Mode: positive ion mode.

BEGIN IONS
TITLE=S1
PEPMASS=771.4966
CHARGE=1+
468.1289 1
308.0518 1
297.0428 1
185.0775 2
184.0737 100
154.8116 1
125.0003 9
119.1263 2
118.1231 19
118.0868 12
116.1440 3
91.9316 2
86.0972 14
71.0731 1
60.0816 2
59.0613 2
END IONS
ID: Fragments with one fitting formula: 118.1231 C6H16NO+, 118.0868 C5H12NO2+, 86.0972 C5H12N+. Retention 9.2 min.

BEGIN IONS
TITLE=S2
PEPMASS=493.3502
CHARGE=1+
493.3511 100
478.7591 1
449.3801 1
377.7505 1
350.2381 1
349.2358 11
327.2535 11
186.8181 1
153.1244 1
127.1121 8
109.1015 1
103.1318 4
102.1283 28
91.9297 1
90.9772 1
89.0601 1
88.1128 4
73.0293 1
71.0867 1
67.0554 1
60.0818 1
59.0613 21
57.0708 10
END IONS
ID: The ion is C27H50NaO6+. Retention 9.2 min.

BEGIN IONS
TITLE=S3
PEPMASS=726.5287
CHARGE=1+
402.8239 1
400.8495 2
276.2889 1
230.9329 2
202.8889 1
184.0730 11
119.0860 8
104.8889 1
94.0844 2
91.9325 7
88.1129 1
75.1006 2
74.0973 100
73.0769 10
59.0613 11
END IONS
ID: Fragments with one fitting formula: 119.0860 C9H11+, 74.0973 C4H12N+, 73.0769 C3H9N2+, 59.0613 C2H7N2+. Retention 9.2 min.

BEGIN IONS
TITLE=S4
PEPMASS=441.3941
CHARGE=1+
433.2492 4
415.3128 4
311.2595 5 C19H35O3+ (C8H18O lost)
241.1806 5 C14H25O3+
184.0727 6
147.0657 20 C6H11O4+
146.9328 4
129.0555 25 C6H9O3+
111.0447 32 C6H7O2+
102.1287 5
101.0604 31 C5H9O2+
91.9318 18
91.9266 4
88.1128 9
87.0448 5 C4H7O2+
85.1019 20 C6H13+
71.0864 34 C5H11+
61.0734 4
59.0613 100
57.0708 29 C4H9+
55.0551 4
END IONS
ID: Likely formula C27H52O4 ([M+H]+, ion C27H53O4+). Retention 9.2 min.
Chance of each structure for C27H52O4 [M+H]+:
- CCCCCCCCCCCCCOC(=O)CCCCC(=O)OCCCCCCCC (in silico) 0.14
- not listed 0.86

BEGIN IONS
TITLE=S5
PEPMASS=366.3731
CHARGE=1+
366.3739 100 C24H48NO+ (precursor)
285.2991 12
284.2954 85 C18H38NO+ (C6H10 lost)
284.2633 2
279.0927 2
140.9498 2
130.1226 2
116.1076 2
107.0865 2
102.0920 3
91.9288 8
89.1163 2
88.1128 51 C5H14N+
88.0765 9 C4H10NO+
74.0975 2
73.9999 2
71.0863 2
69.0706 2
59.0612 4
57.0710 3
END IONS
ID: Likely formula C24H47NO ([M+H]+, ion C24H48NO+). Retention 9.3 min.
Chance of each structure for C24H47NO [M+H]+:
- N-cyclohexyloctadecanamide, CCCCCCCCCCCCCCCCCC(=O)NC1CCCCC1 0.30
- amylamine-C19:1, CCCCCCCCC=CCCCCCCCCC(=O)NCCCCC 0.04
- not listed 0.66

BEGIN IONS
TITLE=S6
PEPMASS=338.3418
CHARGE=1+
338.3423 100 C22H44NO+ (precursor)
321.3169 5 C22H41O+ (NH3 lost)
303.3048 7 C22H39+ (H2O + NH3 lost)
135.1164 4 C10H15+
114.0918 5 C6H12NO+
112.0479 3
107.0865 4 C8H11+
103.0763 5
100.0763 5 C5H10NO+
97.1020 15 C7H13+
97.0652 6 C6H9O+
95.0863 14 C7H11+
93.0702 5 C7H9+
91.9348 9
91.9286 25
90.8616 3
86.0605 4 C4H8NO+
85.1024 4 C6H13+
83.0862 21 C6H11+
81.0706 8 C6H9+
71.0864 9 C5H11+
69.0707 17 C5H9+
67.0552 5 C5H7+
60.0816 7 C3H10N+
59.0612 22
57.0708 14 C4H9+
55.0551 7 C4H7+
END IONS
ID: Likely formula C22H43NO ([M+H]+, ion C22H44NO+). Retention 9.3 min.

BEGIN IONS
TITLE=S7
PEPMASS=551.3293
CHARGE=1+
551.3293 30 C34H48O4P+ (precursor)
496.2673 5
495.2682 54 C30H40O4P+ (C4H8 lost)
495.2110 3
440.2052 13
439.2047 82 C26H32O4P+ (C8H16 lost)
396.8850 2
390.0309 2
384.1458 10
383.1409 55 C22H24O4P+ (C12H24 lost)
370.1131 3
328.0826 15
327.0787 100 C18H16O4P+
251.0481 3
219.9435 2
102.1282 5
94.0970 2
91.9311 21
90.9616 2
88.1128 5
76.0429 2
59.0611 12
57.0708 27 C4H9+
END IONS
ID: [M+H]+ of C34H47O4P; best candidate, uncertain: bis(2,4-ditert-butylphenyl) phenyl phosphate, CC(C)(C)c1ccc(OP(=O)(Oc2ccccc2)Oc2ccc(C(C)(C)C)cc2C(C)(C)C)c(C(C)(C)C)c1. Retention 9.3 min.
Chance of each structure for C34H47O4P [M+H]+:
- bis(2,4-ditert-butylphenyl) phenyl phosphate, CC(C)(C)c1ccc(OP(=O)(Oc2ccccc2)Oc2ccc(C(C)(C)C)cc2C(C)(C)C)c(C(C)(C)C)c1 0.68
- not listed 0.32

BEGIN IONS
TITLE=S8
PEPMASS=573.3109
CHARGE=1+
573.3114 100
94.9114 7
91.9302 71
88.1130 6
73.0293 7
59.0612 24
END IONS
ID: Ion formula probably C34H47NaO4P+. This ion alone may not settle the call. Retention 9.3 min.

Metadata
Organism: Homo sapiens
MS platform: Q-Exactive
Preparation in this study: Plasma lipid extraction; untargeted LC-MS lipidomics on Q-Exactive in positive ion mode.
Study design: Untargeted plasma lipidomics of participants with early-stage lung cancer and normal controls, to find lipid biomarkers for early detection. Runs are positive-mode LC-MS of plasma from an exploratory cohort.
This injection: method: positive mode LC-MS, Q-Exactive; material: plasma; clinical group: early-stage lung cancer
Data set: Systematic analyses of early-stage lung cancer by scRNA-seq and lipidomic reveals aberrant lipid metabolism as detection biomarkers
